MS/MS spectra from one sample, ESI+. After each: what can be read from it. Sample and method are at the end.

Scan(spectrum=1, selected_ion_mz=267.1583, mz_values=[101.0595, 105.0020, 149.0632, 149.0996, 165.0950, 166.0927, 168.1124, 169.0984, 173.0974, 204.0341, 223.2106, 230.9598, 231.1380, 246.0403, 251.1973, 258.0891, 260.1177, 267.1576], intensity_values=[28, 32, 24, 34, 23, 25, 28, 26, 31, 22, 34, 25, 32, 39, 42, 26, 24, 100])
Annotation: Best ion formula, uncertain: C15H23O4+. This scan alone may not settle the call. Some main peaks are unassigned, so the spectrum may be mixed. Eluted at 104 s.

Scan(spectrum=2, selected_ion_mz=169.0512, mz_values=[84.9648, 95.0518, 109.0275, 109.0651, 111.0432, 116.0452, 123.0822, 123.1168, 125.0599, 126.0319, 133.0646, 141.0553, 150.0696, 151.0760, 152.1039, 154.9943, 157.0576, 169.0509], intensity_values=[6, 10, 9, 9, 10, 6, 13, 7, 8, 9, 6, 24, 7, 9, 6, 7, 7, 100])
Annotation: Mass differences fit CO to 141.0553, CO2 to 125.0599. By mass alone: 125.0599 C7H9O2+, 109.0651 C7H9O+. Eluted at 104 s.

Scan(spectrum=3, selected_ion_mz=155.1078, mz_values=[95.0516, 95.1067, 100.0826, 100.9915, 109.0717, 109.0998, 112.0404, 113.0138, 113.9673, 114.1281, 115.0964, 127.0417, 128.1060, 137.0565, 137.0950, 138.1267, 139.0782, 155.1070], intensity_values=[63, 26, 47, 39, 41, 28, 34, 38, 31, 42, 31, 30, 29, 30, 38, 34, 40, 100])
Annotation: Best ion formula, uncertain: C9H15O2+. This scan alone may not settle the call. Some main peaks are unassigned, so the spectrum may be mixed. Eluted at 104 s.

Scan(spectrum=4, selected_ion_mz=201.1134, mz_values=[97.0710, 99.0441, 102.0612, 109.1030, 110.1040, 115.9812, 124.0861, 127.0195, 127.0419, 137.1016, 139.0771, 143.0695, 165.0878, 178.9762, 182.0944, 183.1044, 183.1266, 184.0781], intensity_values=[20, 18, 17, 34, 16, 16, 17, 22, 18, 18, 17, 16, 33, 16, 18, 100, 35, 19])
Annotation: Best ion formula, uncertain: C10H17O4+. This scan alone may not settle the call. Some main peaks are unassigned, so the spectrum may be mixed. Eluted at 106 s.

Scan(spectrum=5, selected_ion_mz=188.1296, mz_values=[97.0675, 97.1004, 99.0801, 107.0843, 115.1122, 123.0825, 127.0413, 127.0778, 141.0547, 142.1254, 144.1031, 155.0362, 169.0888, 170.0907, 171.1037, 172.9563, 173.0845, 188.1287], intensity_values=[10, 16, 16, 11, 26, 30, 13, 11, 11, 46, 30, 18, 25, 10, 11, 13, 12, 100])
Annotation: The ion is C9H18NO3+. This scan alone may not settle the call. Eluted at 111 s.

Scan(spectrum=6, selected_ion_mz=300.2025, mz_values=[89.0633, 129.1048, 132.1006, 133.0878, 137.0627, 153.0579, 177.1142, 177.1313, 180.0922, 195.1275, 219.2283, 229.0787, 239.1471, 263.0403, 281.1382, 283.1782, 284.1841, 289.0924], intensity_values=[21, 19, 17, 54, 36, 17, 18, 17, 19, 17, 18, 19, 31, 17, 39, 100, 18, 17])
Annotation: Best ion formula, uncertain: C12H30NO7+. This scan alone may not settle the call. Some main peaks are unassigned, so the spectrum may be mixed. Eluted at 112 s.

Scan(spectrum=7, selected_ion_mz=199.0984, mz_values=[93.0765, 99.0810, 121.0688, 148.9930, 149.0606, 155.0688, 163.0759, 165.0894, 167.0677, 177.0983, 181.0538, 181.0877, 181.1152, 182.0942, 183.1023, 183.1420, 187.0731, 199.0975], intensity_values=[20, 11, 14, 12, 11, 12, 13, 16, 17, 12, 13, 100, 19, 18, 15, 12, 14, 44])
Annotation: Mass differences fit H2O to 181.0877, 2 H2O to 163.0759. By mass alone: 99.0810 C6H11O+. Eluted at 113 s.

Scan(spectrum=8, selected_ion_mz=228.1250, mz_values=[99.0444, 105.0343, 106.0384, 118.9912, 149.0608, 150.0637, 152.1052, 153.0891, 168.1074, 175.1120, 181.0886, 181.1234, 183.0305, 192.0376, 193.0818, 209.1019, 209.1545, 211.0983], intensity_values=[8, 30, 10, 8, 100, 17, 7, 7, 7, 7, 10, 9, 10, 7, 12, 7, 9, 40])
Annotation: Mass differences fit NH3 to 211.0983. By mass alone: 99.0444 C5H7O2+. Eluted at 113 s.

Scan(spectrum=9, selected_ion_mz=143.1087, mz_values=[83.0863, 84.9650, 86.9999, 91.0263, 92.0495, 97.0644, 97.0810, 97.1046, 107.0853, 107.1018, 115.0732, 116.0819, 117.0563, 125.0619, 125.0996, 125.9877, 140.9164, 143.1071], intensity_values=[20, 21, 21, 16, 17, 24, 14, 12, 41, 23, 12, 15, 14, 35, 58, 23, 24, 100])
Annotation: Mass differences fit C2H4O2 to 83.0863. Eluted at 115 s.

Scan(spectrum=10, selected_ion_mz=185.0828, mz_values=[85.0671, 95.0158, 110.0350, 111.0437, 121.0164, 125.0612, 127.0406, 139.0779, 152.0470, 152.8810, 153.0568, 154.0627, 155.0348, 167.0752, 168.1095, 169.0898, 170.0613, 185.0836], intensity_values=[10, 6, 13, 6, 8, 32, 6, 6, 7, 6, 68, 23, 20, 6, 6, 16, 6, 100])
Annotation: Mass differences fit CH4O to 153.0568, C2H4O2 to 125.0612. Eluted at 118 s.

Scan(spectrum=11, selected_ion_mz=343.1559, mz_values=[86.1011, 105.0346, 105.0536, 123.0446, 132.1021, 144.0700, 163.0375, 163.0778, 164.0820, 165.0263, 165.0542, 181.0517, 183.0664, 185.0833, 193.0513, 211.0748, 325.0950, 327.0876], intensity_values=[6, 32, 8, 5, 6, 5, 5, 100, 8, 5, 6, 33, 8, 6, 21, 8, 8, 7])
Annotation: Best ion formula, uncertain: C20H23O5+. Some main peaks are unassigned, so the spectrum may be mixed. Eluted at 119 s.

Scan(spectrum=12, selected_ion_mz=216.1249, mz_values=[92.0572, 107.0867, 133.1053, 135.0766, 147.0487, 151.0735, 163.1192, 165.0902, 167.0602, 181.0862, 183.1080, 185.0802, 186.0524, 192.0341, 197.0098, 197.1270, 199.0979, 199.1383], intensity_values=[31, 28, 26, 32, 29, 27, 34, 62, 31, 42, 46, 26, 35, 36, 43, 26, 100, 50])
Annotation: Mass differences fit NH3 to 199.0979, H2O + NH3 to 181.0862. Eluted at 121 s.

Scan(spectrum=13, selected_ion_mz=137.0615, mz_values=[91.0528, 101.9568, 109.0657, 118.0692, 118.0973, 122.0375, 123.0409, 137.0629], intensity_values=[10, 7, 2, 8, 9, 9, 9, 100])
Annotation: Mass differences fit CO to 109.0657. Eluted at 122 s.

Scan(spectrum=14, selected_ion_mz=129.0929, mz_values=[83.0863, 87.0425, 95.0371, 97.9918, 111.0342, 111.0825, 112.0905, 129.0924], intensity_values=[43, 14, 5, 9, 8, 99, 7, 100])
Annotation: Mass differences fit H2O to 111.0825, CH2O2 to 83.0863. Eluted at 123 s.

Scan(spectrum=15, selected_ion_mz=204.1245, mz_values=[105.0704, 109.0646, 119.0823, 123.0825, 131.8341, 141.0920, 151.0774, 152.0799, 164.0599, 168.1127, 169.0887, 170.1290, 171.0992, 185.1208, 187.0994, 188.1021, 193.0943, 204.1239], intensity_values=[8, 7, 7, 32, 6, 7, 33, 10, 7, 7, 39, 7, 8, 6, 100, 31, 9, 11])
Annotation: Best ion formula, uncertain: C9H18NO4+. This scan alone may not settle the call. Eluted at 125 s.

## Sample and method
Organism or sample type: Homo sapiens
MS platform: maXis
Study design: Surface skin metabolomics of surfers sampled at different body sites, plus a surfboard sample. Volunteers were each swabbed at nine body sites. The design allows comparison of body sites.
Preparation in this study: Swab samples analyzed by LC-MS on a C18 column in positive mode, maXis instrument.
Material: skin swab, foot
Method: C18 column, positive mode, maXis
Title: Surferbiome London
Tags: surferbiome, american gut
